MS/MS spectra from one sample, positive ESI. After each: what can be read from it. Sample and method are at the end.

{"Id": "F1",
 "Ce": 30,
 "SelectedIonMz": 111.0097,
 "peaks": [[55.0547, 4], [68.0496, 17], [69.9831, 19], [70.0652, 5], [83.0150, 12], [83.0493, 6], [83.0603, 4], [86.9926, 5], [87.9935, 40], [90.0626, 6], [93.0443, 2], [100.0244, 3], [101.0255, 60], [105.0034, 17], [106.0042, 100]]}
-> No annotation. The spectrum may be mixed. Retention time: 617 s.

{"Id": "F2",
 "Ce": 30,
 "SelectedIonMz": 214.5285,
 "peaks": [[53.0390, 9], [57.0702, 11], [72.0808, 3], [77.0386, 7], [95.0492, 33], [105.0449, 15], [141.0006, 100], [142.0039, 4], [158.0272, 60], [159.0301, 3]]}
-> Not annotated. Retention time: 515 s.

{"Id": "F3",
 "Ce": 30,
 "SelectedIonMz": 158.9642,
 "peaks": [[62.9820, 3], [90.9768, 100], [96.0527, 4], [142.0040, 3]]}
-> Likely inorganic or metal-containing ion. Retention time: 455 s.

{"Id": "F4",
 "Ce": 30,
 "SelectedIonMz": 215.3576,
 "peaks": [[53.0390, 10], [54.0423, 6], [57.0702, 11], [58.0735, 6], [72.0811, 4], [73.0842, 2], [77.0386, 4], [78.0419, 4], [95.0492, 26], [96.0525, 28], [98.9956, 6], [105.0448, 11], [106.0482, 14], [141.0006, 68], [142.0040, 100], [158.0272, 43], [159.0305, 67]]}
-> Unknown. Retention time: 513 s.

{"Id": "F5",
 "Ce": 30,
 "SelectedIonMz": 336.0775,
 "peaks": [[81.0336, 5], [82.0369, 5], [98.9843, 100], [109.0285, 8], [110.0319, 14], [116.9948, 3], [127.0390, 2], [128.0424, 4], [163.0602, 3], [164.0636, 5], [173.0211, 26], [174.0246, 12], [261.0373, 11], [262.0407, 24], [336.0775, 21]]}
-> Likely formula C9H19O11P ([M+H]+, ion C9H20O11P+). Class: Glycerophospholipids. The selected precursor is its M+1 isotope peak. Retention time: 585 s.

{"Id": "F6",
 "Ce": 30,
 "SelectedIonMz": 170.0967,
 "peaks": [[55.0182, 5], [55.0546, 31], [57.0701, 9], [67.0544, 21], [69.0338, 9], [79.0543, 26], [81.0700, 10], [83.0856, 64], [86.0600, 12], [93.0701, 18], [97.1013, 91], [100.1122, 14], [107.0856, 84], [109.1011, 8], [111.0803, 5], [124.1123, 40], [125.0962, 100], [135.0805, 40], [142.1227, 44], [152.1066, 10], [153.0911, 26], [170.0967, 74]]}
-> Ion formula probably C12H12N+. The call may need more than this one scan. The spectrum may be mixed. Retention time: 878 s.

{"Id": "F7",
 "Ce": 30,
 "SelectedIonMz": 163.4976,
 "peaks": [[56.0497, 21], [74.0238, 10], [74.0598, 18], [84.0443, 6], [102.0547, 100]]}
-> Not annotated. The spectrum may be mixed. Retention time: 561 s.

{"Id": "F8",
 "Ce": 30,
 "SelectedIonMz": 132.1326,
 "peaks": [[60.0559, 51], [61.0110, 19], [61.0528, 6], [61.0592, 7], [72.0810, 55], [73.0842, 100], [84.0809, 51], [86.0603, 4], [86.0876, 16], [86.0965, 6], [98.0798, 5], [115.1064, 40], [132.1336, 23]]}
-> The ion is C5H15N4+. The selected precursor is its M+1 isotope peak. Retention time: 571 s.

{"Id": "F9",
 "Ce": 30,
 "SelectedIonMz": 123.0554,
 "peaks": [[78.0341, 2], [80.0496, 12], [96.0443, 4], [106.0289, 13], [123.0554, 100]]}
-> Likely Nicotinamide, NC(=O)c1cccnc1 or a close isomer (C6H6N2O, [M+H]+). Class: Pyridines and derivatives. Retention time: 438 s.
Structure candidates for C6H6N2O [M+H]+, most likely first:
- Nicotinamide, NC(=O)c1cccnc1: 0.43
- not listed: 0.57

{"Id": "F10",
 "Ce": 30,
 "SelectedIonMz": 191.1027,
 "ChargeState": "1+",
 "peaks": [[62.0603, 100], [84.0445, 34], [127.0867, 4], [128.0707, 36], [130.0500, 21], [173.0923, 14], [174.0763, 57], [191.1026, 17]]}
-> [M+H]+ of C7H14N2O4; best candidate, uncertain: n5-(2-hydroxyethyl)-l-glutamine, NC(CCC(=O)NCCO)C(=O)O. Class: Carboxylic acids and derivatives. Retention time: 506 s.
Structure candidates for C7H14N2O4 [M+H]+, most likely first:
- n5-(2-hydroxyethyl)-l-glutamine, NC(CCC(=O)NCCO)C(=O)O: 0.65
- 2-amino-5-(2-aminoethoxy)-5-oxopentanoic acid, NCCOC(=O)CCC(N)C(=O)O: 0.12
- not listed: 0.23

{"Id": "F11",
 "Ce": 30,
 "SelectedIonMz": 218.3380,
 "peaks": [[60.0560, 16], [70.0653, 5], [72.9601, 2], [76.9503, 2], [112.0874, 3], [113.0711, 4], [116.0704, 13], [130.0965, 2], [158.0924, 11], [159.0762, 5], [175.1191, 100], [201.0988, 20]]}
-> No confident match or formula. Retention time: 510 s.

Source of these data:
Species: Arabidopsis thaliana
MS platform: Thermo Q Exactive HF hybrid Orbitrap
Method: HILIC amide, positive mode
Material: plant tissue
Title: Arabidopsis Nit1 knockout metabolomics
